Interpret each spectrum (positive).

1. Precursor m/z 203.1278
125.096,1.00 [C8H13O+ (loss of C2H6O3)] / 97.101,0.80 [C7H13+] / 203.128,0.31 [C10H19O4+ (precursor)] / 107.086,0.30 [C8H11+ (loss of C2H8O4)] / 83.086,0.21 [C6H11+] / 135.081,0.21 [C9H11O+ (loss of CH8O3)] / 153.091,0.15 [C9H13O2+ (loss of CH6O2)] / 79.054,0.08 [C6H7+] / 93.070,0.07 [C7H9+] / 157.122,0.07 [C9H17O2+ (loss of CH2O2)] / 81.070,0.06 [C6H9+] / 171.102,0.04 [C9H15O3+ (loss of CH4O)] / 189.112,0.03 / 175.112,0.03
Identity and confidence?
[M+H]+ of C10H18O4; a weak lead is COC(=O)CCCCCCCC(=O)O or something close to it. Retention 426 s.
Ranked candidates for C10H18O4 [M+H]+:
  COC(=O)CCCCCCCC(=O)O, p=0.38
  Sebacic acid, O=C(O)CCCCCCCCC(=O)O, p=0.09
  something else, p=0.53

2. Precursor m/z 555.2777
126.022,1.00 [C2H8NO3S+] / 402.268,0.66 [C21H40NO4S+] / 277.253,0.19 [C19H33O+] / 123.117,0.11 [C9H15+] / 95.086,0.11 [C7H11+] / 81.070,0.11 [C6H9+] / 109.101,0.11 [C8H13+] / 278.143,0.11 [C12H24NO4S+] / 259.242,0.09 [C19H31+] / 320.189,0.07 [C15H30NO4S+] / 229.144,0.07 [C12H21O4+] / 290.143,0.07 [C13H24NO4S+] / 384.257,0.06 [C21H38NO3S+] / 83.086,0.06 [C6H11+] / 430.263,0.05 [C22H40NO5S+] / 412.252,0.05 [C22H38NO4S+] / 97.101,0.05 [C7H13+] / 107.086,0.05 [C8H11+] / 121.101,0.05 [C9H13+] / 264.127,0.05 [C11H22NO4S+] / 137.133,0.04 [C10H17+] / 304.157,0.04 / 135.117,0.04 [C10H15+] / 149.133,0.04 [C11H17+] / 165.164,0.04 / 292.158,0.04 / 161.133,0.03 / 306.174,0.03 / 163.148,0.03 / 93.070,0.03 / 208.064,0.03 / 179.180,0.03
Annotation?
Ion C24H47N2O8S2+, likely [M+H]+ of C24H46N2O8S2; structure open. Retention 434 s.

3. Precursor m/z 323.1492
323.148,1.00 [C17H23O6+ (precursor)] / 305.175,0.94 / 109.029,0.80 [C6H5O2+] / 203.107,0.62 [C13H15O2+] / 305.139,0.59 [C17H21O5+ (loss of H2O)] / 242.111,0.56 / 245.117,0.55 [C15H17O3+ (loss of C2H6O3)] / 287.164,0.55 / 217.123,0.54 [C14H17O2+] / 259.170,0.52 / 161.096,0.47 [C11H13O+] / 83.049,0.46 [C5H7O+] / 157.101,0.45 [C12H13+] / 109.065,0.45 [C7H9O+] / 231.102,0.44 [C14H15O3+ (loss of C3H8O3)] / 231.138,0.44 [C15H19O2+ (loss of C2H4O4)] / 263.128,0.44 [C15H19O4+ (loss of C2H4O2)] / 171.117,0.44 [C13H15+] / 107.086,0.44 [C8H11+] / 133.101,0.44 [C10H13+] / 123.081,0.43 [C8H11O+] / 259.084,0.43 / 109.101,0.43 [C8H13+] / 189.128,0.43 [C13H17O+] / 159.117,0.42 [C12H15+] / 291.123,0.42 [C16H19O5+ (loss of CH4O)] / 95.086,0.42 [C7H11+] / 119.086,0.41 [C9H11+] / 175.112,0.41 [C12H15O+] / 277.144,0.40 [C16H21O4+ (loss of CH2O2)] / 151.075,0.40 [C9H11O2+] / 189.091,0.39 [C12H13O2+] / 259.133,0.39 [C16H19O3+ (loss of CH2O2 + H2O)] / 121.101,0.38 [C9H13+] / 245.154,0.38 [C16H21O2+ (loss of CH2O4)] / 135.080,0.38 [C9H11O+]
What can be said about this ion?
Ion C17H23O6+, likely [M+H]+ of C17H22O6; structure open. Retention 425 s.

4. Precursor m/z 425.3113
117.091,1.00 [C6H13O2+] / 175.133,0.27 [C9H19O3+] / 115.076,0.12 [C6H11O2+] / 351.173,0.09 / 95.049,0.08 [C6H7O+] / 81.070,0.07 [C6H9+] / 109.065,0.07 [C7H9O+] / 97.065,0.07 [C6H9O+] / 161.096,0.07 [C11H13O+] / 135.081,0.07 [C9H11O+] / 99.081,0.07 [C6H11O+] / 83.049,0.07 [C5H7O+] / 93.070,0.07 [C7H9+] / 107.086,0.07 [C8H11+] / 347.148,0.07 / 157.102,0.06 [C12H13+] / 233.175,0.06 [C12H25O4+] / 95.086,0.06 [C7H11+] / 119.086,0.06 [C9H11+] / 123.081,0.06 [C8H11O+] / 173.097,0.06 [C12H13O+] / 105.070,0.06 [C8H9+] / 241.123,0.06 / 269.118,0.06 / 215.107,0.06 / 329.176,0.06 / 301.145,0.06 / 190.086,0.06 / 217.122,0.06 [C14H17O2+] / 121.065,0.06 [C8H9O+] / 315.123,0.05 / 407.165,0.05 / 147.081,0.05 [C10H11O+] / 133.101,0.05 [C10H13+] / 203.107,0.05 [C13H15O2+] / 145.101,0.05 [C11H13+]
Identity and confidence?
[M+H]+ of C21H44O8; probably PPG (7), CC(O)COC(C)COC(C)COC(C)COC(C)COC(C)COC(C)CO or a near isomer. Retention 420 s.
Ranked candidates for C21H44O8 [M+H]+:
  PPG (7), CC(O)COC(C)COC(C)COC(C)COC(C)COC(C)COC(C)CO, p=0.28
  CC(O)COCC(C)OCC(C)OCC(C)OCC(C)OCC(C)OCC(C)O, p=0.05
  OCCCOCCCOCCCOCCCOCCCOCCCOCCCO, p=0.04
  something else, p=0.63

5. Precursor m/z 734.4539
215.128,1.00 [C11H19O4+] / 89.060,0.28 [C4H9O2+] / 259.154,0.20 [C13H23O5+] / 133.086,0.16 [C6H13O3+] / 303.181,0.15 [C15H27O6+] / 125.096,0.06 [C8H13O+] / 87.044,0.06 [C4H7O2+] / 97.101,0.05 [C7H13+] / 347.207,0.05 [C17H31O7+] / 177.113,0.04 / 197.117,0.04 / 241.144,0.03
Which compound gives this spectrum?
Ion C33H68NO16+, likely [M+NH4]+ of C33H64O16; structure open. Retention 418 s.

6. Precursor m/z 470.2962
215.128,1.00 [C11H19O4+] / 131.070,0.27 [C6H11O3+] / 470.291,0.14 / 89.060,0.06 [C4H9O2+] / 435.209,0.06 / 111.081,0.05 [C7H11O+] / 119.086,0.05 [C9H11+] / 201.112,0.05 [C10H17O4+] / 83.086,0.05 [C6H11+] / 183.102,0.05 [C10H15O3+] / 103.075,0.04 [C5H11O2+] / 109.065,0.04 [C7H9O+] / 159.117,0.04 / 81.070,0.04 / 107.085,0.04 / 95.086,0.04 / 95.050,0.03 / 403.180,0.03 / 157.101,0.03 / 375.184,0.03 / 99.044,0.03 / 93.070,0.03 / 133.086,0.03 / 139.076,0.03 / 121.102,0.03 / 385.165,0.03
Identity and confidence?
Best ion formula, uncertain: C21H44NO10+. A better scan would help confirm this. Retention 430 s.

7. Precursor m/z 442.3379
117.091,1.00 [C6H13O2+] / 175.133,0.42 [C9H19O3+] / 233.175,0.15 [C12H25O4+] / 115.076,0.13 [C6H11O2+] / 425.312,0.11 [C21H45O8+ (loss of NH3)] / 99.081,0.06 [C6H11O+] / 101.096,0.04 [C6H13O+] / 251.186,0.04 / 117.055,0.03
Best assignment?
Tentatively PPG (7), CC(O)COC(C)COC(C)COC(C)COC(C)COC(C)COC(C)CO (C21H44O8, [M+NH4]+). Retention 422 s.
Ranked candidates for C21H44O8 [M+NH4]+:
  PPG (7), CC(O)COC(C)COC(C)COC(C)COC(C)COC(C)COC(C)CO, p=0.67
  CC(O)COCC(C)OCC(C)OCC(C)OCC(C)OCC(C)OCC(C)O, p=0.04
  something else, p=0.29

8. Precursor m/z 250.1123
182.050,1.00 [C6H8N5S+ (loss of C5H8)] / 250.112,0.58 [C11H16N5S+ (precursor)] / 194.050,0.16 [C7H8N5S+ (loss of C4H8)] / 134.046,0.04
Annotation?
Tentatively N-(3-methylbut-2-enyl)-2-methylsulfanyl-7H-purin-6-amine, CSc1nc(NCC=C(C)C)c2[nH]cnc2n1 (C11H15N5S, [M+H]+). Retention 430 s.
Ranked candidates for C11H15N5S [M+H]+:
  N-(3-methylbut-2-enyl)-2-methylsulfanyl-7H-purin-6-amine, CSc1nc(NCC=C(C)C)c2[nH]cnc2n1, p=0.61
  something else, p=0.39

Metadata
Source given for the study: environmental samples
MS platform: Q Exactive
Preparation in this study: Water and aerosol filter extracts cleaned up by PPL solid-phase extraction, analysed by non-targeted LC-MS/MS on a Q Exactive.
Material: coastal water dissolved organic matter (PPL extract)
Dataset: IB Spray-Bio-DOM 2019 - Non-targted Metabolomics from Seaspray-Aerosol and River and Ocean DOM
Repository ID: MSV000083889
